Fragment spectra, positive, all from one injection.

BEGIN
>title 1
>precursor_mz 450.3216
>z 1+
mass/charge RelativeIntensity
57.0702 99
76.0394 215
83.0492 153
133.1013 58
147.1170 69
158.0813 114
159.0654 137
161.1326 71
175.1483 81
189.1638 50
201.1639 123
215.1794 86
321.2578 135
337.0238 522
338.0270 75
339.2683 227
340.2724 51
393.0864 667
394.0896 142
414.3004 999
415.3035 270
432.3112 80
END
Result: Tentatively glycodeoxycholic acid, CC(CCC(=O)NCC(=O)O)C1CCC2C3CCC4CC(O)CCC4(C)C3CC(O)C12C (C26H43NO5, [M+H]+). Confidence 0.58. Observed at 338 s.
Possible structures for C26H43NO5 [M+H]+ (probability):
  glycodeoxycholic acid, CC(CCC(=O)NCC(=O)O)C1CCC2C3CCC4CC(O)CCC4(C)C3CC(O)C12C 58%
  Glycohyodeoxycholic acid, CC(CCC(=O)NCC(=O)O)C1CCC2C3CC(O)C4CC(O)CCC4(C)C3CCC12C 3%
  CC(CCC(=O)NCC(=O)O)C1CCC2C3C(O)CC4C(O)CCCC4(C)C3CCC12C 3%
  something else 36%
Peak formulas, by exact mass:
  57.0702 = C4H9+
  76.0394 = C2H6NO2+
  83.0492 = C5H7O+
  133.1013 = C10H13+
  147.1170 = C11H15+
  158.0813 = C7H12NO3+
  159.0654 = C7H11O4+
  161.1326 = C12H17+
  175.1483 = C13H19+
  189.1638 = C14H21+
  201.1639 = C15H21+
  215.1794 = C16H23+
  321.2578 = C24H33+
  339.2683 = C24H35O+
  414.3004 = C26H40NO3+ (2 H2O lost)
  432.3112 = C26H42NO4+ (H2O lost)

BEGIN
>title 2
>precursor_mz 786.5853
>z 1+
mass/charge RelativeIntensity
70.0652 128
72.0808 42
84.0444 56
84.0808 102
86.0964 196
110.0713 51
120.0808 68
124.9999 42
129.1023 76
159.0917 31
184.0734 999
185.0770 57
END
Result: Low-mass fragments fit 129.1023 C6H13N2O+, 120.0808 C8H10N+, 110.0713 C5H8N3+, 86.0964 C5H12N+, 84.0808 C5H10N+, 84.0444 C4H6NO+, 70.0652 C4H8N+. Formula: undetermined. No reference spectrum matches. Observed at 332 s.

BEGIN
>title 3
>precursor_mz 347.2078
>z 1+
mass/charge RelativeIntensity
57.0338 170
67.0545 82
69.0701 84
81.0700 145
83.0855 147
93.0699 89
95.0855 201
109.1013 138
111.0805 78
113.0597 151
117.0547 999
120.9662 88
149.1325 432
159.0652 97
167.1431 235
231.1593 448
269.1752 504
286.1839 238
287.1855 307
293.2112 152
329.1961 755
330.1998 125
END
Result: Ion formula probably C17H31O7+. Observed at 326 s.
Peak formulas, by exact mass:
  57.0338 = C3H5O+
  67.0545 = C5H7+
  69.0701 = C5H9+
  81.0700 = C6H9+
  83.0855 = C6H11+
  93.0699 = C7H9+
  95.0855 = C7H11+
  109.1013 = C8H13+
  111.0805 = C7H11O+
  113.0597 = C6H9O2+
  117.0547 = C5H9O3+
  149.1325 = C11H17+
  159.0652 = C7H11O4+
  167.1431 = C11H19O+
  231.1593 = C12H23O4+
  269.1752 = C15H25O4+ (C2H6O3 lost)
  287.1855 = C15H27O5+ (C2H4O2 lost)
  329.1961 = C17H29O6+ (H2O lost)

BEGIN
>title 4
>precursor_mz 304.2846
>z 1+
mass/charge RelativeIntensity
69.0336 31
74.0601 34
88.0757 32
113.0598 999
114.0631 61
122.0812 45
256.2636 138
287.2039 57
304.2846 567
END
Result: Tentatively N,N-bis(2-hydroxyethyl)tridecan-1-amine oxide, CCCCCCCCCCCCC[N+]([O-])(CCO)CCO or a related isomer (C17H37NO3, [M+H]+). Confidence 0.58. Observed at 337 s.
Possible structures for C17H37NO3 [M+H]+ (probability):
  N,N-bis(2-hydroxyethyl)tridecan-1-amine oxide, CCCCCCCCCCCCC[N+]([O-])(CCO)CCO 58%
  something else 42%
Peak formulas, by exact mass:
  113.0598 = C6H9O2+
  122.0812 = C4H12NO3+
  256.2636 = C16H34NO+ (CH4O2 lost)
  304.2846 = precursor

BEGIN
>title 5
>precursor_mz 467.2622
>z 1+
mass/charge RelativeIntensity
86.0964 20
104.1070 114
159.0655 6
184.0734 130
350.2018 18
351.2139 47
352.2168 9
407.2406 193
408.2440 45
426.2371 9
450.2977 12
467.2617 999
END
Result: Precursor loses C2H4O2 to 407.2406. Low-mass fragments fit 104.1070 C5H14NO+, 86.0964 C5H12N+. Often a marker: 104.1070 (choline); isomers are possible. Formula: undetermined. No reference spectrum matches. Observed at 363 s.

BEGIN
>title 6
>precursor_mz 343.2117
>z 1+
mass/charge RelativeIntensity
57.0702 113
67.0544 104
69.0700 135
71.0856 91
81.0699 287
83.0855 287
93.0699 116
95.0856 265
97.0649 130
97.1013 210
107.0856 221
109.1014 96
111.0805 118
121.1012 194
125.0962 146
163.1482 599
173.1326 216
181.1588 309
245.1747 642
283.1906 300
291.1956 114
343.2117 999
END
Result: Ion formula probably C18H31O6+. Confidence 0.54. Observed at 346 s.
Possible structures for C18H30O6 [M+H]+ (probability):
  bis(oxiran-2-ylmethyl) dodecanedioate, O=C(CCCCCCCCCCC(=O)OCC1CO1)OCC1CO1 14%
  something else 86%
Peak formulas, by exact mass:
  57.0702 = C4H9+
  67.0544 = C5H7+
  69.0700 = C5H9+
  71.0856 = C5H11+
  81.0699 = C6H9+
  83.0855 = C6H11+
  93.0699 = C7H9+
  95.0856 = C7H11+
  97.0649 = C6H9O+
  97.1013 = C7H13+
  107.0856 = C8H11+
  109.1014 = C8H13+
  111.0805 = C7H11O+
  121.1012 = C9H13+
  125.0962 = C8H13O+
  163.1482 = C12H19+
  173.1326 = C13H17+
  181.1588 = C12H21O+
  245.1747 = C13H25O4+ (C5H6O2 lost)
  283.1906 = C16H27O4+ (C2H4O2 lost)
  343.2117 = precursor

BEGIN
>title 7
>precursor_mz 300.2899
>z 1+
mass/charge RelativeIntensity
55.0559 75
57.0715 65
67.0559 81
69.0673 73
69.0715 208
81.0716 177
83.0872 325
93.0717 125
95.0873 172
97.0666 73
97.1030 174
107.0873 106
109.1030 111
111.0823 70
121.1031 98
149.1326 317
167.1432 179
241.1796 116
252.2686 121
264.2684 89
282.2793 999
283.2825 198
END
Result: Composition C18H38NO2+; not identified further. Some main peaks are unassigned, so the spectrum may be mixed. Observed at 359 s.

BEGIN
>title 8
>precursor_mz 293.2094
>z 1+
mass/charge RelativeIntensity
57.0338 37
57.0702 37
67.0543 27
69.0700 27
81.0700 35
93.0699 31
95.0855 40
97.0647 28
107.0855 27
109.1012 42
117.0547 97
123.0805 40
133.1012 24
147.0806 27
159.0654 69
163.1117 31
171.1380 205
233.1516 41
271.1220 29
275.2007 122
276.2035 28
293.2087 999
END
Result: Low-mass fragments fit 171.1380 C10H19O2+, 163.1117 C11H15O+, 133.1012 C10H13+, 123.0805 C8H11O+, 117.0547 C5H9O3+, 109.1012 C8H13+, 107.0855 C8H11+, 97.0647 C6H9O+, 95.0855 C7H11+, 93.0699 C7H9+, 81.0700 C6H9+, 69.0700 C5H9+, 67.0543 C5H7+, 57.0702 C4H9+, 57.0338 C3H5O+. Formula: undetermined. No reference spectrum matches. Observed at 329 s.

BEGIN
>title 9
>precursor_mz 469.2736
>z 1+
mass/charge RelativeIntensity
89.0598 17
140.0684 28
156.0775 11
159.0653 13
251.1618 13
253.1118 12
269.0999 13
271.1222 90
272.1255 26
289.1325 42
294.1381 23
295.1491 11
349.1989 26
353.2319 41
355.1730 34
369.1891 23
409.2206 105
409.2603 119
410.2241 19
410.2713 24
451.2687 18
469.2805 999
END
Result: Low-mass fragments fit 159.0653 C7H11O4+, 89.0598 C4H9O2+. Formula: undetermined. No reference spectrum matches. Observed at 336 s.

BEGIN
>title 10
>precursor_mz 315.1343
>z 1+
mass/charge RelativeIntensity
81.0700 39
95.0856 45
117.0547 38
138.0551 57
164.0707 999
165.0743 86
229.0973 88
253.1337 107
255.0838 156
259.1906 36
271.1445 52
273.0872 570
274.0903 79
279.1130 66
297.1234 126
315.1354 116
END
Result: Ion C17H19N2O4+, likely [M+H]+ of C17H18N2O4; structure open. This scan alone may not settle the call. Confidence 0.75. Observed at 327 s.
Peak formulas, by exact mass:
  95.0856 = C7H11+
  138.0551 = C7H8NO2+
  164.0707 = C9H10NO2+
  229.0973 = C13H13N2O2+ (C4H6O2 lost)
  253.1337 = C16H17N2O+ (CH2O3 lost)
  271.1445 = C16H19N2O2+ (CO2 lost)
  273.0872 = C14H13N2O4+ (C3H6 lost)
  279.1130 = C17H15N2O2+ (2 H2O lost)
  297.1234 = C17H17N2O3+ (H2O lost)
  315.1354 = precursor

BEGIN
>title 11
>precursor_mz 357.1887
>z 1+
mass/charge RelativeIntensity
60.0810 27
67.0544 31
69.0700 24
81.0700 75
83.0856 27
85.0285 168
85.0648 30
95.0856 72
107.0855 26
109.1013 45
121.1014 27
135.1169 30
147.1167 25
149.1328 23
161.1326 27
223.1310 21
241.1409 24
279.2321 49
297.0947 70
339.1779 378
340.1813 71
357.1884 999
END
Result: Precursor loses H2O to 339.1779. Low-mass fragments fit 161.1326 C12H17+, 149.1328 C11H17+, 147.1167 C11H15+, 135.1169 C10H15+, 121.1014 C9H13+, 109.1013 C8H13+, 107.0855 C8H11+, 95.0856 C7H11+, 85.0648 C5H9O+, 85.0285 C4H5O2+, 83.0856 C6H11+, 81.0700 C6H9+, 69.0700 C5H9+, 67.0544 C5H7+, 60.0810 C3H10N+. Often a marker: 85.0285 (the acylcarnitine marker); isomers are possible. Formula candidates: C16H30NaO7+ (score 0.32, explains 80%); C22H29O2S+ (score 0.17, explains 76%). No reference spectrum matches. Observed at 336 s.

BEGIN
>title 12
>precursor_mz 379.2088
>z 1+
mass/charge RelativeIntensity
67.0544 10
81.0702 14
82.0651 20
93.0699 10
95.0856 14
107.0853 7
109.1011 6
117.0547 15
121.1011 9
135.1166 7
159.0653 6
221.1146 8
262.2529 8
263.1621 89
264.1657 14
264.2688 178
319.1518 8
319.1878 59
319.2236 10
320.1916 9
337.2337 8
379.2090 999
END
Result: Ion formula probably C19H32NaO6+. Observed at 368 s.

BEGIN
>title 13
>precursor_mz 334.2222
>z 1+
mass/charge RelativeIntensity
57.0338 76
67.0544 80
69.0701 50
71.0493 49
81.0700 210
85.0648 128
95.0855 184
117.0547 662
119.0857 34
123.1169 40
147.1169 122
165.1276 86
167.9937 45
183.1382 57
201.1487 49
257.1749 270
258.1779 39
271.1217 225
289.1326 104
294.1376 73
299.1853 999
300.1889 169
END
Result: Ion formula probably C16H32NO6+. This ion alone may not settle the call. Confidence 0.69. Observed at 333 s.
Peak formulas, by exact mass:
  57.0338 = C3H5O+
  67.0544 = C5H7+
  69.0701 = C5H9+
  71.0493 = C4H7O+
  81.0700 = C6H9+
  85.0648 = C5H9O+
  95.0855 = C7H11+
  117.0547 = C5H9O3+
  147.1169 = C11H15+
  165.1276 = C11H17O+
  183.1382 = C11H19O2+
  201.1487 = C11H21O3+
  257.1749 = C14H25O4+ (C2H7NO2 lost)
  299.1853 = C16H27O5+ (H2O + NH3 lost)

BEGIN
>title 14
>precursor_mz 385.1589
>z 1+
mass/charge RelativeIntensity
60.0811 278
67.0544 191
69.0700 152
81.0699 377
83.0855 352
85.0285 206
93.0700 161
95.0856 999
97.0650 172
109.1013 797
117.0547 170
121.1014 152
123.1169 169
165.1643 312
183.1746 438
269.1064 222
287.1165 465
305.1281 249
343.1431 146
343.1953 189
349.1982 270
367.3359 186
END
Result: Low-mass fragments fit 165.1643 C12H21+, 123.1169 C9H15+, 121.1014 C9H13+, 117.0547 C5H9O3+, 109.1013 C8H13+, 97.0650 C6H9O+, 95.0856 C7H11+, 93.0700 C7H9+, 85.0285 C4H5O2+, 83.0855 C6H11+, 81.0699 C6H9+, 69.0700 C5H9+, 67.0544 C5H7+, 60.0811 C3H10N+. Often a marker: 85.0285 (the acylcarnitine marker); isomers are possible. Formula: undetermined. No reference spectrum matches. Observed at 326 s.

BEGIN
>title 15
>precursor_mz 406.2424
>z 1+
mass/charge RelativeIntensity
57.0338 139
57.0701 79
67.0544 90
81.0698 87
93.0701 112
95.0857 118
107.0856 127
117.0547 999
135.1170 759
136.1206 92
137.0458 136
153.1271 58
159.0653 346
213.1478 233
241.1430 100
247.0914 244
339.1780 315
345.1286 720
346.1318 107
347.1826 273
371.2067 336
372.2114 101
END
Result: Low-mass fragments fit 159.0653 C7H11O4+, 137.0458 C5H5N4O+, 135.1170 C10H15+, 117.0547 C5H9O3+, 107.0856 C8H11+, 95.0857 C7H11+, 93.0701 C7H9+, 81.0698 C6H9+, 67.0544 C5H7+, 57.0701 C4H9+, 57.0338 C3H5O+. Formula: undetermined. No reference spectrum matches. Observed at 332 s.

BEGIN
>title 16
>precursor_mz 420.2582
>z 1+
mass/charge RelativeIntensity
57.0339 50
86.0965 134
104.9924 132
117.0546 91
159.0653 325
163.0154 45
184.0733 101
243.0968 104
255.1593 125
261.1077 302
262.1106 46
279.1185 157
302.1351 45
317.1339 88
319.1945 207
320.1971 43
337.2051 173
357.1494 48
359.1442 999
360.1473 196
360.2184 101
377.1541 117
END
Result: Low-mass fragments fit 159.0653 C7H11O4+, 117.0546 C5H9O3+, 86.0965 C5H12N+. Formula: undetermined. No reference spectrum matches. Observed at 351 s.

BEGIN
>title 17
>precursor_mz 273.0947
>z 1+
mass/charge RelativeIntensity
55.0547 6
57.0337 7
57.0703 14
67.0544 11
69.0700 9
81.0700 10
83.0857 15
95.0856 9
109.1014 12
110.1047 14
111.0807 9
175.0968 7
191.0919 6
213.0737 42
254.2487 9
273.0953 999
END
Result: Precursor loses C2H4O2 to 213.0737. Low-mass fragments fit 111.0807 C7H11O+, 109.1014 C8H13+, 95.0856 C7H11+, 83.0857 C6H11+, 81.0700 C6H9+, 69.0700 C5H9+, 67.0544 C5H7+, 57.0703 C4H9+, 57.0337 C3H5O+, 55.0547 C4H7+. Formula: undetermined. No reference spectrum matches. Observed at 345 s.

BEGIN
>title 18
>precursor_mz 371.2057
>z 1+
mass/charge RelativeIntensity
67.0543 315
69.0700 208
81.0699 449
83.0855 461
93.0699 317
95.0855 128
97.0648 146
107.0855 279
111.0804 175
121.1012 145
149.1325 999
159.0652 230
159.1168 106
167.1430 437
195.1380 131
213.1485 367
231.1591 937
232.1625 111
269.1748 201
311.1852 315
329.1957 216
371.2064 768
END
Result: Ion formula probably C19H31O7+. Confidence 0.53. Observed at 371 s.
Peak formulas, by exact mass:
  67.0543 = C5H7+
  69.0700 = C5H9+
  81.0699 = C6H9+
  83.0855 = C6H11+
  93.0699 = C7H9+
  95.0855 = C7H11+
  97.0648 = C6H9O+
  107.0855 = C8H11+
  111.0804 = C7H11O+
  121.1012 = C9H13+
  149.1325 = C11H17+
  159.0652 = C7H11O4+
  159.1168 = C12H15+
  167.1430 = C11H19O+
  195.1380 = C12H19O2+
  213.1485 = C12H21O3+
  231.1591 = C12H23O4+
  269.1748 = C15H25O4+
  311.1852 = C17H27O5+ (C2H4O2 lost)
  329.1957 = C17H29O6+ (C2H2O lost)
  371.2064 = precursor

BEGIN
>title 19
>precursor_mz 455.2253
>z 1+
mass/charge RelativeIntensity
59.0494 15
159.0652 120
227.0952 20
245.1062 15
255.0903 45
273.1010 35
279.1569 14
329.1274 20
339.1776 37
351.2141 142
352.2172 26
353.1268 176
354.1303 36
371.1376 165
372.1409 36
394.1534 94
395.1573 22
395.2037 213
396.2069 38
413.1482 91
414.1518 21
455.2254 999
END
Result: Ion C21H36NaO9+, likely [M+Na]+ of C21H36O9; structure open. Observed at 350 s.

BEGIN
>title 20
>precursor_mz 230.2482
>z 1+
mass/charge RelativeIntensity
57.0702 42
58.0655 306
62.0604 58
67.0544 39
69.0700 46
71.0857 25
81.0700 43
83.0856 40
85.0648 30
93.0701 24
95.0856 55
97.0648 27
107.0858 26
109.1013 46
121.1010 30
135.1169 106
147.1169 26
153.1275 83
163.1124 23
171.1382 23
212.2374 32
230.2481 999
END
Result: Ion formula probably C14H32NO+. Confidence 0.84. Observed at 336 s.
Peak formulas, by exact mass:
  57.0702 = C4H9+
  58.0655 = C3H8N+
  62.0604 = C2H8NO+
  67.0544 = C5H7+
  69.0700 = C5H9+
  71.0857 = C5H11+
  81.0700 = C6H9+
  83.0856 = C6H11+
  85.0648 = C5H9O+
  95.0856 = C7H11+
  109.1013 = C8H13+
  212.2374 = C14H30N+ (H2O lost)
  230.2481 = precursor

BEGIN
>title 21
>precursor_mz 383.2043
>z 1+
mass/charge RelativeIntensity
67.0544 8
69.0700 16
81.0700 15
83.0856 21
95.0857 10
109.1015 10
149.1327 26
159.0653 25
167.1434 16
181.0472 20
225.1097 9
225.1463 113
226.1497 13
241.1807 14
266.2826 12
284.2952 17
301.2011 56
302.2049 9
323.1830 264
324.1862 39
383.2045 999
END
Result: Ion formula probably C18H32NaO7+. Observed at 361 s.
Peak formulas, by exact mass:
  69.0700 = C5H9+
  81.0700 = C6H9+
  83.0856 = C6H11+
  149.1327 = C11H17+
  159.0653 = C7H11O4+
  167.1434 = C11H19O+
  181.0472 = C7H10NaO4+
  225.1463 = C11H22NaO3+
  241.1807 = C14H25O3+
  301.2011 = C16H29O5+ (C2H3NaO2 lost)
  323.1830 = C16H28NaO5+ (C2H4O2 lost)
  383.2045 = precursor

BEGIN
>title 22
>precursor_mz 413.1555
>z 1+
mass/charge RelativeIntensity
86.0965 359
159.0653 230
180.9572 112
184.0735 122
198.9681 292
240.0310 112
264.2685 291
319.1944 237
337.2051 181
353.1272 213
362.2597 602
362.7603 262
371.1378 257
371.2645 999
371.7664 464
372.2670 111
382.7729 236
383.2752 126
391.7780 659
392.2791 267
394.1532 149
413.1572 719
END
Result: Low-mass fragments fit 159.0653 C7H11O4+, 86.0965 C5H12N+. Formula: undetermined. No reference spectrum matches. Observed at 352 s.

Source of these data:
Organism: Baboon
MS platform: Q Exactive
Study design: Untargeted LC-MS/MS profiling of baboon blood samples run in positive mode with a pooled QC.
Preparation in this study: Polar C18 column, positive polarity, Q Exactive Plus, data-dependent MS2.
Sample metadata: method: Polar C18, positive polarity, Q Exactive Plus, ddMS2; material: blood
Project: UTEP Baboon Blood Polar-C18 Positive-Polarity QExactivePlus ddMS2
